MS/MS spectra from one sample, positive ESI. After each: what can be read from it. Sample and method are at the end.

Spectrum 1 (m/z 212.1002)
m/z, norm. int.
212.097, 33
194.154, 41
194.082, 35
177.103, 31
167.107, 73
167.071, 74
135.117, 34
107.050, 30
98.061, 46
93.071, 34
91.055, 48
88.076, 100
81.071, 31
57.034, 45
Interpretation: Low-mass fragments fit 135.117 C10H15+, 98.061 C5H8NO+, 88.076 C4H10NO+. RT = 10.1 min

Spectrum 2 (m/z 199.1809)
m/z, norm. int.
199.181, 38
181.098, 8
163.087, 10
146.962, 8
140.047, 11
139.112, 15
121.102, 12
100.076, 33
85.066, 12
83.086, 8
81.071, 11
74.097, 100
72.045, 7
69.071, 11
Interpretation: Assigned ions: 100.076 C5H10NO+, 74.097 C4H12N+. Ion formula probably C11H23N2O+. (p = 0.63). RT = 10.1 min.
Structure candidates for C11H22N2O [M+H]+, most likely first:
- 3-cyclohexyl-1,1-diethylurea, CCN(CC)C(=O)NC1CCCCC1: 0.14
- something else: 0.86

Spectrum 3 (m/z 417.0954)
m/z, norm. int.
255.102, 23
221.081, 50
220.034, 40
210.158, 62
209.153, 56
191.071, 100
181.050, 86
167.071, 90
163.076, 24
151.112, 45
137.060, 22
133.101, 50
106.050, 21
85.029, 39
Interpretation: Low-mass fragments fit 151.112 C10H15O+, 106.050 C3H8NO3+, 85.029 C4H5O2+. RT = 10.1 min

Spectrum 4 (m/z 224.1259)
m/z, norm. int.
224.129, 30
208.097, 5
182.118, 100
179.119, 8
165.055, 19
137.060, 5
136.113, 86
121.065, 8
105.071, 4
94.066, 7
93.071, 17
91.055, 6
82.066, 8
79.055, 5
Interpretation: Ion formula probably C10H19NNaO3+. This ion alone may not settle the call. (p = 0.85). RT = 10.1 min

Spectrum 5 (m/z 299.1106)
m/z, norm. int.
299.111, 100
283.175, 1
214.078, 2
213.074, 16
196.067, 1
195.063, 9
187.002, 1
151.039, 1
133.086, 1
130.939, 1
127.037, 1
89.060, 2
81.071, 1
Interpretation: Tentatively 3R-[3R-(3R-Hydroxybutyryloxy)-butyryloxy)buteric acid, CC(O)CC(=O)OC(C)CC(=O)OC(C)CC(=O)O (C12H20O7, [M+Na]+). (p = 0.69). RT = 10.1 min.
Structure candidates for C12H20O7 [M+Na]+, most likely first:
- 3R-[3R-(3R-Hydroxybutyryloxy)-butyryloxy)buteric acid, CC(O)CC(=O)OC(C)CC(=O)OC(C)CC(=O)O: 0.69
- something else: 0.31

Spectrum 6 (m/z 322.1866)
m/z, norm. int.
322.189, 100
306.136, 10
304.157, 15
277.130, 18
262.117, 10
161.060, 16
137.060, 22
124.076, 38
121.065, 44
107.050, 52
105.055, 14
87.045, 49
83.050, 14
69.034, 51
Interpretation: Mass differences fit C2H7N to 277.130. Ion formula probably C14H28NO7+. This spectrum alone may not be enough to confirm it. (p = 0.73). RT = 10.1 min

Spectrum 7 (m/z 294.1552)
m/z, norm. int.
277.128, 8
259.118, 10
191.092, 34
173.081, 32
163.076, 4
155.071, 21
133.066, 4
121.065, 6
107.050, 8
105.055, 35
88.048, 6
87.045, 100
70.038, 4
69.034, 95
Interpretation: [M+NH4]+ of C12H20O7, probably 3R-[3R-(3R-Hydroxybutyryloxy)-butyryloxy)buteric acid, CC(O)CC(=O)OC(C)CC(=O)OC(C)CC(=O)O. (p = 0.70). RT = 10.1 min.
Structure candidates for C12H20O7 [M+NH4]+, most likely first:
- 3R-[3R-(3R-Hydroxybutyryloxy)-butyryloxy)buteric acid, CC(O)CC(=O)OC(C)CC(=O)OC(C)CC(=O)O: 0.70
- 2-[3-(4-hydroxybutanoyloxy)butanoyloxy]butanoic acid, CCC(OC(=O)CC(C)OC(=O)CCCO)C(=O)O: 0.04
- something else: 0.26

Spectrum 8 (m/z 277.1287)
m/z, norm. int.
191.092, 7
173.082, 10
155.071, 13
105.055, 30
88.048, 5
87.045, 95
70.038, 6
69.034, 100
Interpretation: [M+H]+ of C12H20O7, probably 3R-[3R-(3R-Hydroxybutyryloxy)-butyryloxy)buteric acid, CC(O)CC(=O)OC(C)CC(=O)OC(C)CC(=O)O. Likely class: Carboxylic acids and derivatives. (p = 0.76). RT = 10.1 min.
Structure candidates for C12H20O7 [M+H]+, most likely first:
- 3R-[3R-(3R-Hydroxybutyryloxy)-butyryloxy)buteric acid, CC(O)CC(=O)OC(C)CC(=O)OC(C)CC(=O)O: 0.76
- something else: 0.24

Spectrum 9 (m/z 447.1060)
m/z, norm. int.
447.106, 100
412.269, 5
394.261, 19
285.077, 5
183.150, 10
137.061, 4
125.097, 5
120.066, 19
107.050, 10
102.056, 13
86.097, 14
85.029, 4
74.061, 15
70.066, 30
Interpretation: Low-mass fragments fit 120.066 C4H10NO3+, 74.061 C3H8NO+, 70.066 C4H8N+. RT = 10.1 min

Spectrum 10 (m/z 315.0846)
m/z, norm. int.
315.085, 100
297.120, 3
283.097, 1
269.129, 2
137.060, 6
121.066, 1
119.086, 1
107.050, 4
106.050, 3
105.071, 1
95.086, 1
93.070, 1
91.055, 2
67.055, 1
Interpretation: Low-mass fragments fit 107.050 C7H7O+, 106.050 C3H8NO3+, 91.055 C7H7+. RT = 10.1 min

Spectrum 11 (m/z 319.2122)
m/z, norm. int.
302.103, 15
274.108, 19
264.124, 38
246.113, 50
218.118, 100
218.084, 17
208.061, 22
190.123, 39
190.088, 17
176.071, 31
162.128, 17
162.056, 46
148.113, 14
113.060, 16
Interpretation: Ion formula C16H31O6+; adduct and structure open. A better scan would help confirm this. Some main peaks are unassigned, so the spectrum may be mixed. RT = 10.1 min

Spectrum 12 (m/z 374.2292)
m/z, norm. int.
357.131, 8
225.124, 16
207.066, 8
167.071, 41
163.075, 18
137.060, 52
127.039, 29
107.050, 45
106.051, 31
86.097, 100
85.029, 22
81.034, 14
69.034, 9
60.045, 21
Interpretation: Low-mass fragments fit 107.050 C7H7O+, 106.051 C3H8NO3+, 86.097 C5H12N+. Formula candidates: C17H32N3O6+, score 0.48. RT = 10.1 min

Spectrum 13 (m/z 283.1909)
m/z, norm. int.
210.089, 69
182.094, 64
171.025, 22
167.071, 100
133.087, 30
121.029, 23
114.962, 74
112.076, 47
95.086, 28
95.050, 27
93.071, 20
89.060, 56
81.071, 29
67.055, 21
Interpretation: Low-mass fragments fit 133.087 C6H13O3+, 89.060 C4H9O2+, 81.071 C6H9+. RT = 10.1 min

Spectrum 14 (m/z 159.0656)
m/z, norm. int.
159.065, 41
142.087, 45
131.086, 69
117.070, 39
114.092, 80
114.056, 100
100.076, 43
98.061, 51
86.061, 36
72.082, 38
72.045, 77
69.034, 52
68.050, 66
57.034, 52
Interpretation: Low-mass fragments fit 114.056 C5H8NO2+, 98.061 C5H8NO+, 86.061 C4H8NO+. RT = 10.1 min

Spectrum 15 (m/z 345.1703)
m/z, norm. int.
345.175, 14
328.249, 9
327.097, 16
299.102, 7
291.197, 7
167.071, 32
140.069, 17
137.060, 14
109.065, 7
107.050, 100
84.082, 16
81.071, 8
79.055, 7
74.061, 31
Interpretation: Low-mass fragments fit 107.050 C7H7O+, 84.082 C5H10N+, 74.061 C3H8NO+. RT = 10.1 min

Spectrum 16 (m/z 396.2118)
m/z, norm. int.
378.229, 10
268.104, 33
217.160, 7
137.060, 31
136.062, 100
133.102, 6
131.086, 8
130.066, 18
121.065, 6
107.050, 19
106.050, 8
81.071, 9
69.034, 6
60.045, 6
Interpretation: Low-mass fragments fit 137.060 C8H9O2+, 136.062 C5H6N5+, 107.050 C7H7O+. RT = 10.1 min

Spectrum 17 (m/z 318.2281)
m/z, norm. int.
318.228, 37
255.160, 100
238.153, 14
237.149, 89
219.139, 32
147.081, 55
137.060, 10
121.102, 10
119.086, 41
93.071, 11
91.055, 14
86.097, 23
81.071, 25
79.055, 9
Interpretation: Ion formula probably C16H32NO5+. (p = 0.77). RT = 10.2 min

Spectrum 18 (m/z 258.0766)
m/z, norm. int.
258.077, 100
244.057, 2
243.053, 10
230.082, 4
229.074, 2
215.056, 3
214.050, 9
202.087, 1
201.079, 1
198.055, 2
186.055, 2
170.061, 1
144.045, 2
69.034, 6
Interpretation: Mass differences fit CO to 230.082, C2H4O2 to 198.055. Assigned ions: 214.050 C12H8NO3+, 69.034 C4H5O+. Likely formula C14H11NO4 ([M+H]+, ion C14H12NO4+). (p = 0.90). RT = 10.2 min.
Structure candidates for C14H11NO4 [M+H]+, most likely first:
- 2,3-dimethoxy-9H-carbazole-1,4-dione, COC1=C(OC)C(=O)c2c([nH]c3ccccc23)C1=O: 0.23
- 4-Demethoxymichigazone, COc1cc2nc3cc(CO)ccc3oc-2cc1=O: 0.10
- 7-hydroxy-3-methoxy-6-methyl-9H-carbazole-1,4-dione, COC1=CC(=O)c2[nH]c3cc(O)c(C)cc3c2C1=O: 0.03
- something else: 0.64

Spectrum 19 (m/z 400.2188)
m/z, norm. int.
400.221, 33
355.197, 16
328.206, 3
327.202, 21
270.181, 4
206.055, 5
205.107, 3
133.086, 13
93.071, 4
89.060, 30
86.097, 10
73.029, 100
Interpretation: Ion formula probably C16H34NO10+. (p = 0.65). RT = 10.2 min.
Structure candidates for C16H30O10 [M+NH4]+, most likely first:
- O=C(O)CCOCCOCCOCCOCCOCCOCCC(=O)O: 0.38
- O=COCCOCCOCCOCCOCCOCCOCCOC=O (in silico): 0.03
- something else: 0.59

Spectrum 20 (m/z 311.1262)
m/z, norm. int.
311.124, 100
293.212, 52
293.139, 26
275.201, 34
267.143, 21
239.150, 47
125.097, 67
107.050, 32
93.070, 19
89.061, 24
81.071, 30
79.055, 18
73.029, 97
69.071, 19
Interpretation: Low-mass fragments fit 125.097 C8H13O+, 107.050 C7H7O+, 73.029 C3H5O2+. RT = 10.2 min

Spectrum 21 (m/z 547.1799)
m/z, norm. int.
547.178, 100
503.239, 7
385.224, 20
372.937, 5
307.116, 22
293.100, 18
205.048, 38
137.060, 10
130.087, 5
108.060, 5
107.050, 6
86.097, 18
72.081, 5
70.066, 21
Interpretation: Low-mass fragments fit 107.050 C7H7O+, 86.097 C5H12N+, 70.066 C4H8N+. RT = 10.2 min

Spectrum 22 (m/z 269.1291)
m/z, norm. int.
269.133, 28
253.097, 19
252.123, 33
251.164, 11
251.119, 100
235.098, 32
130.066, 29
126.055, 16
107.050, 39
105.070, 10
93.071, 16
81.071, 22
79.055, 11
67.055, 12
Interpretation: Mass differences fit H2O to 251.119. Likely formula C16H16N2O2 ([M+H]+, ion C16H17N2O2+). (p = 0.77). RT = 10.2 min

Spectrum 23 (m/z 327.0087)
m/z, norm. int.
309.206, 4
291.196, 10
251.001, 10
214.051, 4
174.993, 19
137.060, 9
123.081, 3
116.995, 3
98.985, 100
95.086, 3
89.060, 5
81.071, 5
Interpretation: Ion formula probably C9H19Cl3O4P+. RT = 10.2 min

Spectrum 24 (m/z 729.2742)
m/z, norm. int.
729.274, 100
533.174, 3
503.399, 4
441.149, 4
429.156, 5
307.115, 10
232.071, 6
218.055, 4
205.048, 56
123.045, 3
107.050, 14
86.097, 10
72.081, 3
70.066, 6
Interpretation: Low-mass fragments fit 107.050 C7H7O+, 86.097 C5H12N+, 70.066 C4H8N+. RT = 10.2 min

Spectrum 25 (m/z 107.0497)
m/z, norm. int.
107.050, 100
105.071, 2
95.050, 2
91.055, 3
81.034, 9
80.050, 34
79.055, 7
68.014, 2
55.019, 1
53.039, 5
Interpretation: Mass differences fit CO to 79.055. Fragment formulas: 81.034 C5H5O+, 79.055 C6H7+, 53.039 C4H5+. Ion formula C7H7O+; adduct and structure open. RT = 10.2 min

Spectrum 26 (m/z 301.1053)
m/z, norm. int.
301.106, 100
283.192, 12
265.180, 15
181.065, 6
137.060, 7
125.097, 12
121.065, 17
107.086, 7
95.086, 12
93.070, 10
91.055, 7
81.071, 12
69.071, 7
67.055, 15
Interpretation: A weak lead: MG 9:1;O2, C12H22O6, [M+K]+. This ion alone may not settle the call. (p = 0.67). RT = 10.2 min

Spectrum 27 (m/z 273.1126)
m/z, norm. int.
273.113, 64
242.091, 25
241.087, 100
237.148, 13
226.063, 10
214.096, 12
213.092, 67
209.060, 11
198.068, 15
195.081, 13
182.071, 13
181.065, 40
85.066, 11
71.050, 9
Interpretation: Mass differences fit CH4O to 241.087, C2H4O2 to 213.092. Assigned ions: 241.087 C15H13O3+, 213.092 C14H13O2+. Likely formula C16H16O4 ([M+H]+, ion C16H17O4+). (p = 0.88). RT = 10.2 min

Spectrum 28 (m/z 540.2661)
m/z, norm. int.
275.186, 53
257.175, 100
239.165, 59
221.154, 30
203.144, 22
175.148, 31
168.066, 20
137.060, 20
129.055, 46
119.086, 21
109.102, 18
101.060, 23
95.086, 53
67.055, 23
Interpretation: Fragments: 257.175 C14H25O4+, 239.165 C14H23O3+, 129.055 C6H9O3+, 95.086 C7H11+. Ion formula probably C23H42NO13+. (p = 0.59). RT = 10.2 min

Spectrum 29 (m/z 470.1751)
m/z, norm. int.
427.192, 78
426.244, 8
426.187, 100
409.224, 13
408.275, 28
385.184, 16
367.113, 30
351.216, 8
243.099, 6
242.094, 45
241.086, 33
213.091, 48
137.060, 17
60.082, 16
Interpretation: Mass differences fit CO2 to 426.187. Low-mass fragments fit 60.082 C3H10N+. RT = 10.2 min

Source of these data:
Organism: Cyrtopodium glutiniferum
Mass spectrometer: Q Exactive Plus
Preparation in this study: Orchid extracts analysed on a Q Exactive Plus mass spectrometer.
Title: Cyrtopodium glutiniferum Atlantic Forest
